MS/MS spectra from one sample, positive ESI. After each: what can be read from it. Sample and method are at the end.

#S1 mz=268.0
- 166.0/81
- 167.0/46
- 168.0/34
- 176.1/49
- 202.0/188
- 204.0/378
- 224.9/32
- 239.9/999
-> Likely inorganic or metal-containing ion. This scan alone may not settle the call. Confidence 0.78. tR 56.6 min. CE 35.

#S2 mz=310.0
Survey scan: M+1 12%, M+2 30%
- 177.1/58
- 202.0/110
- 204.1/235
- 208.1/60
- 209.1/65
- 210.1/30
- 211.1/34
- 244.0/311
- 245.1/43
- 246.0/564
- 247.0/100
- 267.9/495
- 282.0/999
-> Likely inorganic or metal-containing ion. This scan alone may not settle the call. Confidence 0.78. tR 56.6 min. CE 35.

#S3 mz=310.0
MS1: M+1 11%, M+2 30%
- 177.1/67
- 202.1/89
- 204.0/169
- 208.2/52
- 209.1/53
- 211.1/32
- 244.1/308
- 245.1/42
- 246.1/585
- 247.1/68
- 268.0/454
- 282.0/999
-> Likely inorganic or metal-containing ion. This scan alone may not settle the call. Confidence 0.78. tR 56.5 min. CE 35.

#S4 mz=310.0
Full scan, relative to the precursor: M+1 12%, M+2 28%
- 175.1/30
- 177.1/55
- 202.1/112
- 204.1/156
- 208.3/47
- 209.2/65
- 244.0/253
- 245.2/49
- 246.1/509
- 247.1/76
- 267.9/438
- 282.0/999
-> Likely inorganic or metal-containing ion. This scan alone may not settle the call. Confidence 0.78. tR 56.5 min. CE 35.

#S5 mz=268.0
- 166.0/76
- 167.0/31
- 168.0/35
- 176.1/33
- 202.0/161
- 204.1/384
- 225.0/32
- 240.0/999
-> Likely inorganic or metal-containing ion. This scan alone may not settle the call. Confidence 0.78. tR 56.6 min. CE 35.

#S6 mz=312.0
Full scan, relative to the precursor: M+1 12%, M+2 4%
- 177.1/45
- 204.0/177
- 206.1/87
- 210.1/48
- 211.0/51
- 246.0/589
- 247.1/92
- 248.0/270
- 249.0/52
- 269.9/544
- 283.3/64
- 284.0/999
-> Likely inorganic or metal-containing ion. This scan alone may not settle the call. Confidence 0.78. tR 56.5 min. CE 35.

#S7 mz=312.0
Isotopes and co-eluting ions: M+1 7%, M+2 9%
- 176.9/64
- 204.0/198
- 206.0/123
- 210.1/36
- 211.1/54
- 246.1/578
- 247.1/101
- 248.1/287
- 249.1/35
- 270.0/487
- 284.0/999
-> Likely inorganic or metal-containing ion. This scan alone may not settle the call. Confidence 0.78. tR 56.6 min. CE 35.

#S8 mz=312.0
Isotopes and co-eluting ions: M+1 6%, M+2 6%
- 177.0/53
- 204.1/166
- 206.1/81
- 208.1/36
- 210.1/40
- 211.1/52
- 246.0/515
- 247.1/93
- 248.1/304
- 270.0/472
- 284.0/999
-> Likely inorganic or metal-containing ion. This scan alone may not settle the call. Confidence 0.78. tR 56.6 min. CE 35.

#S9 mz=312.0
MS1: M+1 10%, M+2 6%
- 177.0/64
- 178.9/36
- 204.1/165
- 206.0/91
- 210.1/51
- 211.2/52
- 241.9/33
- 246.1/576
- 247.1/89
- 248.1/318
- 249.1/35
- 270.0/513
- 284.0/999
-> Likely inorganic or metal-containing ion. This scan alone may not settle the call. Confidence 0.78. tR 56.5 min. CE 35.

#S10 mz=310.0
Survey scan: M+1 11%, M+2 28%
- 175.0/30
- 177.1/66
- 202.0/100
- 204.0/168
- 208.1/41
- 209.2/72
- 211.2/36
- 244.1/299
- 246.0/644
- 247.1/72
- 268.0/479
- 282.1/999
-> Likely inorganic or metal-containing ion. This scan alone may not settle the call. Confidence 0.78. tR 56.6 min. CE 35.

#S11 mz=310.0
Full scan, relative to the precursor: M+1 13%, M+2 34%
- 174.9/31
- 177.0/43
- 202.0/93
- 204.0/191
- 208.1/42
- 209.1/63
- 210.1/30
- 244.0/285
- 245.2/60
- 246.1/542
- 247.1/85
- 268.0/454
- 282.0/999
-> Likely inorganic or metal-containing ion. This scan alone may not settle the call. Confidence 0.78. tR 56.6 min. CE 35.

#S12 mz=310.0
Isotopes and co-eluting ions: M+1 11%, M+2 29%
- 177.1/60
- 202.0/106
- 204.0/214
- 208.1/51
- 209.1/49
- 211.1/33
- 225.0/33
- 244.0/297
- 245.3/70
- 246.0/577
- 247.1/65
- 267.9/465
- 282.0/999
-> Likely inorganic or metal-containing ion. This scan alone may not settle the call. Confidence 0.78. tR 56.6 min. CE 35.

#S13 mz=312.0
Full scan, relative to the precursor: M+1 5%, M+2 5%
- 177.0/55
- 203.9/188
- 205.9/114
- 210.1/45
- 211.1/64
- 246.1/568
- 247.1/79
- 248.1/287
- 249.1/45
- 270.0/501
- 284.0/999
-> Likely inorganic or metal-containing ion. This scan alone may not settle the call. Confidence 0.78. tR 56.6 min. CE 35.

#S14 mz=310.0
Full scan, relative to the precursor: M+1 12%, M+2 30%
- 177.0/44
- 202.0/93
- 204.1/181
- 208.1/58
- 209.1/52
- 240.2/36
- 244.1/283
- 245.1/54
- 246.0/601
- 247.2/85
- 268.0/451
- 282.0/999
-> Likely inorganic or metal-containing ion. This scan alone may not settle the call. Confidence 0.78. tR 56.5 min. CE 35.

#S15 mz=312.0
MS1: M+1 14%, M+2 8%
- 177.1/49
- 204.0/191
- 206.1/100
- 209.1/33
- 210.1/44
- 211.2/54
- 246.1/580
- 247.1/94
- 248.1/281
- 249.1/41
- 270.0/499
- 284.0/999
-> Likely inorganic or metal-containing ion. This scan alone may not settle the call. Confidence 0.78. tR 56.5 min. CE 35.

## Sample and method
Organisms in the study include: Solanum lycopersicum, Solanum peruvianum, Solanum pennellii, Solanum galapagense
Mass spectrometer: LTQ-FT (Thermo Fisher Scientific)
This injection: cultivar: LA1777; organism: Solanum habrochaites; tissue: fruit
Study: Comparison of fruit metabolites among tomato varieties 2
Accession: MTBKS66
